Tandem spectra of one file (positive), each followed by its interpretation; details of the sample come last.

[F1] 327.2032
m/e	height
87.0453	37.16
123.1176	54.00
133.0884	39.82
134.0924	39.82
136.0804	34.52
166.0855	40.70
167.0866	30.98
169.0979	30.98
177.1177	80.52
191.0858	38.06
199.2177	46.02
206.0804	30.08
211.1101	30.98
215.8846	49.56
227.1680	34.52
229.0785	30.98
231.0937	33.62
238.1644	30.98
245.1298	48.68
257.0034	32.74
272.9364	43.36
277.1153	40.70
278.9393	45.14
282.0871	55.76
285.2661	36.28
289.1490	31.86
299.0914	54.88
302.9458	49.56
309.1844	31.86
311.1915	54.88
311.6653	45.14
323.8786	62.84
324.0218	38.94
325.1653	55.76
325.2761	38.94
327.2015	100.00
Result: Best ion formula, uncertain: C14H31O8+. A better scan would help confirm this. Some main peaks are unassigned, so the spectrum may be mixed. tR 2.5 min.

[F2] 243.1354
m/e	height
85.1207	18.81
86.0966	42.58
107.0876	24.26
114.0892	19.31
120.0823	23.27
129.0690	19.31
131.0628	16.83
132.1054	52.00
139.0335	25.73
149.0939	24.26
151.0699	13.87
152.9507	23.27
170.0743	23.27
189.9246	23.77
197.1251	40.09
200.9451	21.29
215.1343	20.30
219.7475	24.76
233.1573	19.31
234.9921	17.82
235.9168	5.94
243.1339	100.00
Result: Best ion formula, uncertain: C11H19N2O4+. A better scan would help confirm this. Some main peaks are unassigned, so the spectrum may be mixed. tR 2.5 min.

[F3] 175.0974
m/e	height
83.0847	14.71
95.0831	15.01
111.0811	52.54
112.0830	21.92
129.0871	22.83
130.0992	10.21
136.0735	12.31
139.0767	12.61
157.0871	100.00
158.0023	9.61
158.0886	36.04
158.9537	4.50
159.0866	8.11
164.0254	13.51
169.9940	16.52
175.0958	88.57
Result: Composition C8H15O4+; not identified further. A better scan would help confirm this. tR 2.8 min.

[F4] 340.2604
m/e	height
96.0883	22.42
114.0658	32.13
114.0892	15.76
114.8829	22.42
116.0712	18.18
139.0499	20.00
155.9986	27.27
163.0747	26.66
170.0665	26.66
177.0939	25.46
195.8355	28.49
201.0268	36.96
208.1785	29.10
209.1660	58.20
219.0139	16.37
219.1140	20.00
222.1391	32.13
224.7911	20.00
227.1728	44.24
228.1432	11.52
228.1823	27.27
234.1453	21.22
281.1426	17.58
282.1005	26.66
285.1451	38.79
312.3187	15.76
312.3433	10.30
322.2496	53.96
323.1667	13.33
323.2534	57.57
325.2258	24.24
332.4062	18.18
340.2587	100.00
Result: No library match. Formula: undetermined. Small ions: 139.0499 C6H7N2O2+, 116.0712 C5H10NO2+. tR 2.5 min.

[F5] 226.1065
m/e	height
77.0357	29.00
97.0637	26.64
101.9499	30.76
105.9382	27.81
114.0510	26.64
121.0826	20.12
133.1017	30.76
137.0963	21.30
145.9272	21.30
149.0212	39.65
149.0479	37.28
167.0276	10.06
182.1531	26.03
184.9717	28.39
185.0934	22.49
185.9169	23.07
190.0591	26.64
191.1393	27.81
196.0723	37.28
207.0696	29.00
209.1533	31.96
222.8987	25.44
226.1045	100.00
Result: Best ion formula, uncertain: C9H17NNaO4+. Another ion of the same compound would help confirm this. Some main peaks are unassigned, so the spectrum may be mixed. tR 2.8 min.

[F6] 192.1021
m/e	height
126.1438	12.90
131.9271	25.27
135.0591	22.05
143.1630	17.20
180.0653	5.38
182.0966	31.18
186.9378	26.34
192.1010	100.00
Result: Best ion formula, uncertain: C11H14NO2+. A better scan would help confirm this. Some main peaks are unassigned, so the spectrum may be mixed. tR 2.6 min.

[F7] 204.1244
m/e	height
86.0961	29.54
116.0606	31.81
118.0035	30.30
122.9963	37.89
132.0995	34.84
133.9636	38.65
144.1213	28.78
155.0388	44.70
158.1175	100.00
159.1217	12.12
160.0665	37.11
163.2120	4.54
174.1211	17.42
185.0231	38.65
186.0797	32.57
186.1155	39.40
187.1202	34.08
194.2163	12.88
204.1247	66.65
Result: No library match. Formula: undetermined. Precursor loses CH2O2 to 158.1175. Small ions: 86.0961 C5H12N+. Possible markers: 86.0961 (leucine or isoleucine immonium). tR 2.8 min.

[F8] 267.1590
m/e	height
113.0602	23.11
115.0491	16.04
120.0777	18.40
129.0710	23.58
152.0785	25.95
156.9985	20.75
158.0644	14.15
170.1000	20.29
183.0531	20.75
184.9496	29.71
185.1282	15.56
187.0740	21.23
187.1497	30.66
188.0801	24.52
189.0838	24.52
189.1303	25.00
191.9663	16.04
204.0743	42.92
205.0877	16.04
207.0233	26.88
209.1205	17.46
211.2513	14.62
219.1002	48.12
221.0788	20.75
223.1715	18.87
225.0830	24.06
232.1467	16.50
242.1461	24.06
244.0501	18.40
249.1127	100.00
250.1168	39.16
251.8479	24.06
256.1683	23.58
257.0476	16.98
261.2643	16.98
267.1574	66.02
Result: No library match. Formula: undetermined. Small ions: 113.0602 C6H9O2+. tR 2.9 min.

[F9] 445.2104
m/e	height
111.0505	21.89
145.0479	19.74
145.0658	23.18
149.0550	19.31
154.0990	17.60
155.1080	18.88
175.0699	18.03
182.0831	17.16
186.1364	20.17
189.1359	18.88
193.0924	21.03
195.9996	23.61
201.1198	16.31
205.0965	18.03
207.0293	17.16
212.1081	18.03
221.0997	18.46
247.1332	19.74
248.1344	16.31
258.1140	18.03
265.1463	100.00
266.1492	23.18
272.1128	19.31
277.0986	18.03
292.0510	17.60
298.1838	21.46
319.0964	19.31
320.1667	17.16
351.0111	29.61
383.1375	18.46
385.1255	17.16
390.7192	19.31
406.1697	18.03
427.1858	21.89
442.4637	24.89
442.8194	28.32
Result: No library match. Formula: undetermined. tR 2.6 min.

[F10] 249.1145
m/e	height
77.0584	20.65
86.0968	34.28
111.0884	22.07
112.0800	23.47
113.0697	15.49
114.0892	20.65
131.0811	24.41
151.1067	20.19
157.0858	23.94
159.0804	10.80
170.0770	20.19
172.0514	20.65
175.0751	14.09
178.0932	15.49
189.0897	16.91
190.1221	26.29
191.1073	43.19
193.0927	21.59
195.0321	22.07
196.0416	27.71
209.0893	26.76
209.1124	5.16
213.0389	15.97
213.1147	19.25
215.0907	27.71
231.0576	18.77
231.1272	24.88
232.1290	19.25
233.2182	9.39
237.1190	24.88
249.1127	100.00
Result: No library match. Formula: undetermined. Small ions: 151.1067 C5H15N2O3+. tR 2.8 min.

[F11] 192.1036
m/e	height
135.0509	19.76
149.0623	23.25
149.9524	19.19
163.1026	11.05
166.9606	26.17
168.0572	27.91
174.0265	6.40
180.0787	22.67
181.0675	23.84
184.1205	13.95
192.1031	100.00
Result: Best ion formula, uncertain: C11H14NO2+. A better scan would help confirm this. tR 2.6 min.

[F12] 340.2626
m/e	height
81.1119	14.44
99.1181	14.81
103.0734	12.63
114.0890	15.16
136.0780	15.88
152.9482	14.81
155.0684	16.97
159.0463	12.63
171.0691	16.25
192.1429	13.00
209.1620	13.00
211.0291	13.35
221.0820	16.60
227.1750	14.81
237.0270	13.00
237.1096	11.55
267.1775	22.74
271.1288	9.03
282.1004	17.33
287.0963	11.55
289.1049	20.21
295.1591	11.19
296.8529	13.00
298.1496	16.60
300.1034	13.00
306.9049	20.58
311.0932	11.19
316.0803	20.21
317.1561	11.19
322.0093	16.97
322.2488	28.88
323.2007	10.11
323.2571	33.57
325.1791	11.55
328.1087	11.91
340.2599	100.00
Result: Best ion formula, uncertain: C18H34N3O3+. Some main peaks are unassigned, so the spectrum may be mixed. tR 2.5 min.

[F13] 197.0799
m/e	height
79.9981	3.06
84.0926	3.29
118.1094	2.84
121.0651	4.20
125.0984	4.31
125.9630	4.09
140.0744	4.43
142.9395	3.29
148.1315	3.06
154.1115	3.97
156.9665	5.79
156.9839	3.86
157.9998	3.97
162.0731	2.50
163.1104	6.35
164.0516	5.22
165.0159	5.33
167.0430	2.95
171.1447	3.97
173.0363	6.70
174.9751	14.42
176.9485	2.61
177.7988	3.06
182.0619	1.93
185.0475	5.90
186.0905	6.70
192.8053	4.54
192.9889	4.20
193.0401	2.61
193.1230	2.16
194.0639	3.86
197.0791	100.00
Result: Composition C8H14NaO4+; not identified further. Another ion of the same compound would help confirm this. tR 2.8 min.

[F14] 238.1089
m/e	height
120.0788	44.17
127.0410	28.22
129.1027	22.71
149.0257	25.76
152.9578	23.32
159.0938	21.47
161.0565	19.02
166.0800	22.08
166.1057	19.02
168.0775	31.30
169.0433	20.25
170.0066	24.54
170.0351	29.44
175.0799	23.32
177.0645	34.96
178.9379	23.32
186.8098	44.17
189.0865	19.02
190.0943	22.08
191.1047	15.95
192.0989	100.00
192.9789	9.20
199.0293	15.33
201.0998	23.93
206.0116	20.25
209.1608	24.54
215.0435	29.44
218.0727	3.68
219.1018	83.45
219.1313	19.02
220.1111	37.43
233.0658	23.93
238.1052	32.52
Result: Best ion formula, uncertain: C12H16NO4+. Some main peaks are unassigned, so the spectrum may be mixed. tR 2.9 min.

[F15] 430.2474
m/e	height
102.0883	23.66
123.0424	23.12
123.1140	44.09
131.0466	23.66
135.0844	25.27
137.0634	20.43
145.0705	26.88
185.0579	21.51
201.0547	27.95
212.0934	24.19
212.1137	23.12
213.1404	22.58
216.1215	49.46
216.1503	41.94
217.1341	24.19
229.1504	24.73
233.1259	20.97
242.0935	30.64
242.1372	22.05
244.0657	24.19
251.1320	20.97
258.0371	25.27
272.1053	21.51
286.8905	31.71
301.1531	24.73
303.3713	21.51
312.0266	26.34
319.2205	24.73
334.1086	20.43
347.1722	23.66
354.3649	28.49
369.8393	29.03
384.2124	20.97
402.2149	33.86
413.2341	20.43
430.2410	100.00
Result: Best ion formula, uncertain: C21H36NO8+. A better scan would help confirm this. tR 2.9 min.

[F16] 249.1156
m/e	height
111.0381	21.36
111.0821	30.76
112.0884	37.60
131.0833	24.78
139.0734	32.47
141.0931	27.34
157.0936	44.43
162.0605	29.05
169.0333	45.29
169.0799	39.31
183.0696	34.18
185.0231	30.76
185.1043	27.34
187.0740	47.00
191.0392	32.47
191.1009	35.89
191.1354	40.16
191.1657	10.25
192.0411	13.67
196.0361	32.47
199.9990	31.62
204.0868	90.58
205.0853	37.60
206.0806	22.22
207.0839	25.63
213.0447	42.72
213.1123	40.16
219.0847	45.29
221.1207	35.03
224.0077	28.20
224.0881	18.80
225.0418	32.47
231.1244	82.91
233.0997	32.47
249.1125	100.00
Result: Best ion formula, uncertain: C14H17O4+. A better scan would help confirm this. Some main peaks are unassigned, so the spectrum may be mixed. tR 2.8 min.

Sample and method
Source: Homo sapiens
MS platform: maXis
Material: hand skin swab
Method: C18 reverse phase, ESI positive, maXis
Clinical group: healthy
Extract: ethanol-water (1:1)
Title: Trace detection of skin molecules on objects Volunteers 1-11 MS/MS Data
